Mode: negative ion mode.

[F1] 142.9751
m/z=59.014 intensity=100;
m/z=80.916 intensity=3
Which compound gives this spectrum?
Tentative composition C2H4ClO5-. Another ion of the same compound would help confirm this. Confidence 0.83. The spectrum may be mixed. tR 835 s. CE 35.

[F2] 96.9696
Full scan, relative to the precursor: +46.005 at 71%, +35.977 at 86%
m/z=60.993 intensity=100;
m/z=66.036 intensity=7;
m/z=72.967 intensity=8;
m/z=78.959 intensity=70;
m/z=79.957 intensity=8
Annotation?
Tentative composition CH2ClO3-. A better scan would help confirm this. Confidence 0.90. tR 835 s. CE 35.
Peak assignments: m/z 78.959 CClO2- (H2O lost) | m/z 60.993 CHO3- (HCl lost)

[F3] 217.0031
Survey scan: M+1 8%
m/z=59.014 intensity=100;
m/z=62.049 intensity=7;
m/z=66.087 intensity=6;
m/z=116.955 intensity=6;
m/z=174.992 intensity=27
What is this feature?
Ranked ion formulas (unconfirmed): C4H11O6P2- (67% of fragment height). Precursor loses C2H2O to 174.992. tR 835 s. CE 35.

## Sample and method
Organism: Vibrio cholerae
Mass spectrometer: Thermo Fusion Orbitrap
Method: hilic neg
Strain: N16961 background
Material: bacterial cells
Sample: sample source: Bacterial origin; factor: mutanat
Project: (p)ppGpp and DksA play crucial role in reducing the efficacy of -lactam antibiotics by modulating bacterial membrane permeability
